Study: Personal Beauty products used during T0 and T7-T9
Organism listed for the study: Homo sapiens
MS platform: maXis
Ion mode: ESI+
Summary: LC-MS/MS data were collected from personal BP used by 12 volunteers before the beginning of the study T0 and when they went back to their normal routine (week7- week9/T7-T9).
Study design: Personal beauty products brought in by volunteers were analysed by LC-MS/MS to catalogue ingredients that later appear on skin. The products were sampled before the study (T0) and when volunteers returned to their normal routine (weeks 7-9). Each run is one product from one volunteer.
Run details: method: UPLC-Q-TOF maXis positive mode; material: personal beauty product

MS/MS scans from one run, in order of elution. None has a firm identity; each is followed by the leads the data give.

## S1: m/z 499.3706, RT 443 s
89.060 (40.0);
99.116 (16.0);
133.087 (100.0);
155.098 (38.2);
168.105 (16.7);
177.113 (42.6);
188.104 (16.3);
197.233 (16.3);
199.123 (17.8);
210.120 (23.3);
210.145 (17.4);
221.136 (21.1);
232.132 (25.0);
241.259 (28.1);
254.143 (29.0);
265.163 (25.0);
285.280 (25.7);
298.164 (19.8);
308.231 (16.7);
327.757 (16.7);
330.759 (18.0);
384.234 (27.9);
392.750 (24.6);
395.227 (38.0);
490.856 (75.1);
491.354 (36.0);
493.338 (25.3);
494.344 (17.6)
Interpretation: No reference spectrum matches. No formula scored well. By mass alone: 99.116 C7H15+, 89.060 C4H9O2+.

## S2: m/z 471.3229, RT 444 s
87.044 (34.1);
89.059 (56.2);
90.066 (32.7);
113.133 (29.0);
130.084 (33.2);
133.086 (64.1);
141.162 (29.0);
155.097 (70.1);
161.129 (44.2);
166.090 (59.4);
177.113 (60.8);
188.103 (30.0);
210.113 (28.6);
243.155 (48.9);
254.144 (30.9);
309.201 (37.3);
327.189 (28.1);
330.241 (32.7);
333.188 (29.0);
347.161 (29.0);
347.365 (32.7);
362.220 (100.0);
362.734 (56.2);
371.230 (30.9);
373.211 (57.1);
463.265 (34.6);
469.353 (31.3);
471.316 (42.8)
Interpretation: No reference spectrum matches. No formula scored well. By mass alone: 141.162 C10H21+, 113.133 C8H17+, 89.059 C4H9O2+, 87.044 C4H7O2+.

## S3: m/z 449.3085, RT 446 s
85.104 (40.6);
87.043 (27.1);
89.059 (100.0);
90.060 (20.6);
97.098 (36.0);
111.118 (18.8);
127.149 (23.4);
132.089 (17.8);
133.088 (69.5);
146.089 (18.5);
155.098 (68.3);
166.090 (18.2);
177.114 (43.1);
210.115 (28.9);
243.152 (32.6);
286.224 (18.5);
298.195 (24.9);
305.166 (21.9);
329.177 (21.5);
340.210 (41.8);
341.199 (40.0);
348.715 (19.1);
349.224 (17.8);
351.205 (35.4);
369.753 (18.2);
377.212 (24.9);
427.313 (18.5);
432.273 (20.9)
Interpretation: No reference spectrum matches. No formula scored well. By mass alone: 127.149 C9H19+, 111.118 C8H15+, 89.059 C4H9O2+, 87.043 C4H7O2+.

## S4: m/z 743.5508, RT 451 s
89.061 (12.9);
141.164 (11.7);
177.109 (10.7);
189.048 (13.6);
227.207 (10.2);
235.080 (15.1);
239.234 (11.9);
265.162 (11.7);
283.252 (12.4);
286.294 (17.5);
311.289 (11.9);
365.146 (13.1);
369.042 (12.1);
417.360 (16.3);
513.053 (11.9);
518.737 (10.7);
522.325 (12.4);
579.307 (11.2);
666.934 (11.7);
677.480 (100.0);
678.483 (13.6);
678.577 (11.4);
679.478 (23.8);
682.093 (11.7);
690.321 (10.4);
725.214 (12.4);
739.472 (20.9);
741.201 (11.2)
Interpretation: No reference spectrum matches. No formula scored well. By mass alone: 141.164 C10H21+, 89.061 C4H9O2+.

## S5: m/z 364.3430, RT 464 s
85.108 (10.1);
87.045 (8.0) C4H7O2+;
89.059 (17.4);
117.085 (9.3);
127.144 (9.2);
133.085 (12.1);
133.110 (8.4);
137.980 (10.3);
148.829 (10.1);
151.097 (58.7) C6H15O4+;
151.118 (20.1);
152.097 (14.5);
153.111 (9.8);
156.982 (9.6);
170.202 (10.3);
196.869 (10.9);
259.991 (10.8);
285.277 (14.8) C18H37O2+ loss of C2H9NO2;
285.329 (10.4);
286.291 (8.4);
325.276 (14.0);
347.221 (9.6);
347.315 (100.0) C20H43O4+ loss of NH3;
347.751 (9.2);
348.285 (8.7);
348.323 (30.1);
348.353 (8.7);
348.378 (13.0)
Interpretation: Ion formula probably C20H46NO4+. Another ion of the same compound would help confirm this.

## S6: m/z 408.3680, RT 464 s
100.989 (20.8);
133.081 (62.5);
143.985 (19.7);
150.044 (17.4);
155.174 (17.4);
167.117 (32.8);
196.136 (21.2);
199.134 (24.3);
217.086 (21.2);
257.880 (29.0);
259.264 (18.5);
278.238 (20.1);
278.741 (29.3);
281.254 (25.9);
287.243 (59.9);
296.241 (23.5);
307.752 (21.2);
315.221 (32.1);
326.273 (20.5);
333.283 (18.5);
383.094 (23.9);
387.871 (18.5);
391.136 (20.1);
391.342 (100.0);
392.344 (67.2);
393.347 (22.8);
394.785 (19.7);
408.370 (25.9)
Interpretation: Ion formula C22H50NO5+; adduct and structure open. This scan alone may not settle the call. Much of the strong signal is not assigned to this ion.

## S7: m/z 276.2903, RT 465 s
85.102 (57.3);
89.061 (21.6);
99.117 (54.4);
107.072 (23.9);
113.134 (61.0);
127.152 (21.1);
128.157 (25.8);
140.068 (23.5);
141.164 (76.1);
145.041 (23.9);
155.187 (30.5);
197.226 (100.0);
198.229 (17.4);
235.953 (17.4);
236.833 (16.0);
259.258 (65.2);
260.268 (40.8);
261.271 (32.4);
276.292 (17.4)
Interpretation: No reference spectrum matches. No formula scored well.

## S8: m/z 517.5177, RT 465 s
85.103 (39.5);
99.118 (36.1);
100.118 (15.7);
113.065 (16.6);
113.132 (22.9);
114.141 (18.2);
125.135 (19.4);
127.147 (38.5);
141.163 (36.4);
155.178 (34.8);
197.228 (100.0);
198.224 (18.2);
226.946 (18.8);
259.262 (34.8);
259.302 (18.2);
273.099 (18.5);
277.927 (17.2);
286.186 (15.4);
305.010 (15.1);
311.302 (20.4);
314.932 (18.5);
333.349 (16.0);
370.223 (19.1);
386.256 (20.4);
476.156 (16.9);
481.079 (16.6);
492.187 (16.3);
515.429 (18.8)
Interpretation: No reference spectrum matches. No formula scored well. By mass alone: 141.163 C10H21+, 127.147 C9H19+, 113.132 C8H17+, 99.118 C7H15+.

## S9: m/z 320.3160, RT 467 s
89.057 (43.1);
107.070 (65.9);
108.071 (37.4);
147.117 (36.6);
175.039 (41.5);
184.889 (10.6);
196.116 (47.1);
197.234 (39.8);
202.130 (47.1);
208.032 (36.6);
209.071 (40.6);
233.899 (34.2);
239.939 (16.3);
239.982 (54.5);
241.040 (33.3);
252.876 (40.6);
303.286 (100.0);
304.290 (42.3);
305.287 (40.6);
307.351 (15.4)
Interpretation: Ion formula probably C18H42NO3+. This scan alone may not settle the call. Much of the strong signal is not assigned to this ion.

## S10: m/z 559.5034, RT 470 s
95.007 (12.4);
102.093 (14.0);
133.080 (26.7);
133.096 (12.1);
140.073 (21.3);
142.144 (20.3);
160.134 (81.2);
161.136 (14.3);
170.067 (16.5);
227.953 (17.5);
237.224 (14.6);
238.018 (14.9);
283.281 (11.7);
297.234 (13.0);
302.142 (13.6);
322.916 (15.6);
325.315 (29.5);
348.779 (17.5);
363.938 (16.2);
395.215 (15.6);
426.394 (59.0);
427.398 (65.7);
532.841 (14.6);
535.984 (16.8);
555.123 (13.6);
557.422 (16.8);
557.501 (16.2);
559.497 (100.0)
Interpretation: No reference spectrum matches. No formula scored well. By mass alone: 160.134 C8H18NO2+, 102.093 C5H12NO+.

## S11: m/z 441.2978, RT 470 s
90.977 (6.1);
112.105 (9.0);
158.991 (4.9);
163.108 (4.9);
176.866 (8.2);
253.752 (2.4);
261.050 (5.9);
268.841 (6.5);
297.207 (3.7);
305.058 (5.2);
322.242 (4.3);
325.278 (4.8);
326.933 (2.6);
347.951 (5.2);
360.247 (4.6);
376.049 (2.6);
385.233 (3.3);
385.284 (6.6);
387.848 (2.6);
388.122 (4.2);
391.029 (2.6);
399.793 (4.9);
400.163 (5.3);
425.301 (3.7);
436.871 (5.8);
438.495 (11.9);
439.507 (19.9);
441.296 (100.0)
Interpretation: Ion formula C26H42NaO4+; adduct and structure open. Another ion of the same compound would help confirm this.

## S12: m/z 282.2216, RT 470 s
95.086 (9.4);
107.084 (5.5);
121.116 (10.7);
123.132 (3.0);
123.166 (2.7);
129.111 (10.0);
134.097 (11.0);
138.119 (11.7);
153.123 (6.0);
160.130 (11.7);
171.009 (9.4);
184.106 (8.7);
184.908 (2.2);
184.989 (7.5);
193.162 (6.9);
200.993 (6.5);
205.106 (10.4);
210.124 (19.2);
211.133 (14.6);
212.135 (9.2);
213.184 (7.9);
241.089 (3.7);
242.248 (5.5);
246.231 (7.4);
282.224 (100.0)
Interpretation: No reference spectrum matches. No formula scored well. By mass alone: 134.097 C9H12N+, 95.086 C7H11+.

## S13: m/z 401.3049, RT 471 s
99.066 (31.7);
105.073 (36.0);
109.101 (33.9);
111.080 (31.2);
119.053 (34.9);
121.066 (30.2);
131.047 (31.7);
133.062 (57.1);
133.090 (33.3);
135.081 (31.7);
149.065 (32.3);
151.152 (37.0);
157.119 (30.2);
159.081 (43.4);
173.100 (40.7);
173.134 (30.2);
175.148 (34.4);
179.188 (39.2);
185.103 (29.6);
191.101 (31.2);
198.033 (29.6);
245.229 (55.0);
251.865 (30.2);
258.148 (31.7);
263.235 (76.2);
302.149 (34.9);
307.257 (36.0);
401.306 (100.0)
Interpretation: Ion formula probably C26H41O3+. Much of the strong signal is not assigned to this ion.

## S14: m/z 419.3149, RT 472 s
95.085 (19.8) C7H11+;
96.088 (7.5);
109.100 (15.2) C8H13+;
119.087 (6.3);
121.099 (7.6);
123.117 (6.6) C9H15+;
133.063 (7.9) C9H9O+;
133.099 (6.5);
141.125 (6.5);
147.115 (6.0);
161.132 (12.0) C12H17+;
163.149 (10.8) C12H19+;
165.163 (6.9) C12H21+;
169.122 (11.1) C10H17O2+;
181.165 (7.4);
183.141 (8.6);
211.167 (11.9) C13H23O2+;
245.225 (33.1) C18H29+;
246.229 (8.9);
263.237 (100.0) C18H31O+;
264.242 (17.9);
265.240 (7.9);
303.188 (5.9);
307.265 (31.3) C20H35O2+;
308.274 (9.4);
383.298 (10.1);
401.306 (27.1) C26H41O3+ loss of H2O;
402.312 (21.3)
Interpretation: Ion C26H43O4+, likely [M+H]+ of C26H42O4; structure open.

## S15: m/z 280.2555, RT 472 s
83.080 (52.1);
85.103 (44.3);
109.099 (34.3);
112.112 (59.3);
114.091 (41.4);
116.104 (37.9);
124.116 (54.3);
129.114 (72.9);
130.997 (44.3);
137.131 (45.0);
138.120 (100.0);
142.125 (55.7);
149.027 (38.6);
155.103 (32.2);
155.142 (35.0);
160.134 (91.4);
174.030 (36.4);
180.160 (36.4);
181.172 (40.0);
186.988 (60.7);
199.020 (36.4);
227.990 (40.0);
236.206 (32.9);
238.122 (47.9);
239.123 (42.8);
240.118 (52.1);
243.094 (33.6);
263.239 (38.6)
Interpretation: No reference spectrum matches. No formula scored well.

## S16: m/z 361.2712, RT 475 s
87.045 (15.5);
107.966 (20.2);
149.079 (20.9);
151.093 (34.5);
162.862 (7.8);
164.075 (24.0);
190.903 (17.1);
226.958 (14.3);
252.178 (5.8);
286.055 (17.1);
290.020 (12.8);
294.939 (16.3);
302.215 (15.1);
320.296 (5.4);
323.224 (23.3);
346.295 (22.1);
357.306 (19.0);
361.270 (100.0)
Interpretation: Ion formula probably C21H38NaO3+. Another ion of the same compound would help confirm this. Much of the strong signal is not assigned to this ion.

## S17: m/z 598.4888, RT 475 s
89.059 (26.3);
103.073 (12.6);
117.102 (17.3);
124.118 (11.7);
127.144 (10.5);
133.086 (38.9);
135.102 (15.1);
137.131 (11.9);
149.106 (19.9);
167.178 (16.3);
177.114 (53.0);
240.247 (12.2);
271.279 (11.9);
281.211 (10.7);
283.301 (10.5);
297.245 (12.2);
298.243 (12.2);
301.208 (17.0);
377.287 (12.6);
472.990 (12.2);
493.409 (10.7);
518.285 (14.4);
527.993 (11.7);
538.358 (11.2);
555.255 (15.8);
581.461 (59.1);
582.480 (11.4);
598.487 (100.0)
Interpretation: Ion formula probably C31H68NO9+.

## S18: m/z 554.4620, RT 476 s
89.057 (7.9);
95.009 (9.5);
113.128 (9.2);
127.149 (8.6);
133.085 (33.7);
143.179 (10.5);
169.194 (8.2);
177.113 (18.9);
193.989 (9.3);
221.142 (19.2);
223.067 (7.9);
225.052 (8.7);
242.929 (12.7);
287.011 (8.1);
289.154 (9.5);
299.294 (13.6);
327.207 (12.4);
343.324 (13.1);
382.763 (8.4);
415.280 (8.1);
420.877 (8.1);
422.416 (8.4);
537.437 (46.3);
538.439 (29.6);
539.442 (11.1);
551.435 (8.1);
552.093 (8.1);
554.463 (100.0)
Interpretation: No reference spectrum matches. No formula scored well. Mass differences fit NH3 to 537.437, C5H8O4 to 422.416. By mass alone: 169.194 C12H25+, 143.179 C10H23+, 127.149 C9H19+.

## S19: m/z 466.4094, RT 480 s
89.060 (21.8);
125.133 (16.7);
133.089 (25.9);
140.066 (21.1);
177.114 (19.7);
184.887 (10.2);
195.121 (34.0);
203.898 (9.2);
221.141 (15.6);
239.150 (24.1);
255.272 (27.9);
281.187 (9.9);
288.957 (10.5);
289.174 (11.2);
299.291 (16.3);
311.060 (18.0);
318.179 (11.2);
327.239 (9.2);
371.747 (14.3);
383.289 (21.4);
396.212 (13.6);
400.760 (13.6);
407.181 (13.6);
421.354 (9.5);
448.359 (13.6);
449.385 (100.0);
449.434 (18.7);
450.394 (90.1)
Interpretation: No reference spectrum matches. No formula scored well. Mass differences fit NH3 to 449.385. By mass alone: 125.133 C9H17+, 89.060 C4H9O2+.
